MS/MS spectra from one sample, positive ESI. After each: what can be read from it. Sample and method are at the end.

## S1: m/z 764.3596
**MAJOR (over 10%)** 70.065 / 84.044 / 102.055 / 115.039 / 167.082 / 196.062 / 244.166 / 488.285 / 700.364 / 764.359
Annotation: Fragments with one fitting formula: 167.082 C8H11N2O2+, 115.039 C5H7O3+, 102.055 C4H8NO2+, 84.044 C4H6NO+, 70.065 C4H8N+. Elutes at 6.8 min.

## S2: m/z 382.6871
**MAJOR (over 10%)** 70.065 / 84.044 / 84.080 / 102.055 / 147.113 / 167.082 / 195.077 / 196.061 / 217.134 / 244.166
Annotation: Fragments with one fitting formula: 167.082 C8H11N2O2+, 147.113 C6H15N2O2+, 102.055 C4H8NO2+, 84.080 C5H10N+, 84.044 C4H6NO+, 70.065 C4H8N+. Elutes at 6.8 min.

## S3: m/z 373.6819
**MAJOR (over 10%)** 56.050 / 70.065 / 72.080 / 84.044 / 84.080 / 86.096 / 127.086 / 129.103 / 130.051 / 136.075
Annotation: Fragments with one fitting formula: 127.086 C6H11N2O+, 86.096 C5H12N+, 84.080 C5H10N+, 72.080 C4H10N+, 70.065 C4H8N+, 56.050 C3H6N+. Elutes at 6.8 min.

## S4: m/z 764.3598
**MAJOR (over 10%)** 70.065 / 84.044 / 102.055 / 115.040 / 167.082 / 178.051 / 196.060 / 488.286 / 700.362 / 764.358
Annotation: Fragments with one fitting formula: 167.082 C8H11N2O2+, 115.040 C5H7O3+, 102.055 C4H8NO2+, 84.044 C4H6NO+, 70.065 C4H8N+. Elutes at 6.8 min.

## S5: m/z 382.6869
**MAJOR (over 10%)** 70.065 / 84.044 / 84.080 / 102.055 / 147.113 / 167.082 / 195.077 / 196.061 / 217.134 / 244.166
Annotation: Fragments with one fitting formula: 167.082 C8H11N2O2+, 147.113 C6H15N2O2+, 102.055 C4H8NO2+, 84.080 C5H10N+, 84.044 C4H6NO+, 70.065 C4H8N+. Elutes at 6.8 min.

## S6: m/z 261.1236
**MAJOR (over 10%)** 70.065 [C4H8N+] / 77.038 [C6H5+] / 84.080 / 91.055 [C7H7+] / 98.059 [C5H8NO+] / 107.049 [C7H7O+] / 136.076 [C8H10NO+] / 155.081 [C7H11N2O2+] / 261.123 [C14H17N2O3+ precursor]
**MINOR (up to 10%)** 233.129 [C13H17N2O2+ (CO lost)]
Annotation: [M+H]+ of C14H16N2O3; probably cyclo(tyrosyl-prolyl), O=C1NC(Cc2ccc(O)cc2)C(=O)N2CCCC12 or a near isomer. Class: Carboxylic acids and derivatives. Elutes at 6.8 min.
Chance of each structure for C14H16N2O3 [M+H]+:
0.86 cyclo(tyrosyl-prolyl), O=C1NC(Cc2ccc(O)cc2)C(=O)N2CCCC12
0.14 none of these

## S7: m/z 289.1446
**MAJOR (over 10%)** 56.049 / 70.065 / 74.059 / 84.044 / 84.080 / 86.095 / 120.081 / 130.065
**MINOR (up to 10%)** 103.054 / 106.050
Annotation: Fragments with one fitting formula: 130.065 C9H8N+, 120.081 C8H10N+, 103.054 C8H7+, 84.044 C4H6NO+, 70.065 C4H8N+. Elutes at 6.8 min.

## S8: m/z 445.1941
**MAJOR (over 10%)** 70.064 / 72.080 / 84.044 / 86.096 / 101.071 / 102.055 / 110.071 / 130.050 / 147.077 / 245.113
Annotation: Fragments with one fitting formula: 147.077 C5H11N2O3+, 130.050 C5H8NO3+, 110.071 C5H8N3+, 102.055 C4H8NO2+, 101.071 C4H9N2O+, 86.096 C5H12N+, 84.044 C4H6NO+. Elutes at 6.8 min.

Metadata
Organism or sample type: Pseudomonas aeruginosa
Instrument: timsTOF Pro
Preparation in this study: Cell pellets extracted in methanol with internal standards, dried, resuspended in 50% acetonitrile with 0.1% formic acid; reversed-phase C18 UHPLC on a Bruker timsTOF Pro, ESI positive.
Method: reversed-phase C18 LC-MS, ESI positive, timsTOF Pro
Medium: LB medium
Material: bacterial cell pellet
Strain: isolate CH2690
Extract: methanol
Time: grown to OD600 about 2
Title: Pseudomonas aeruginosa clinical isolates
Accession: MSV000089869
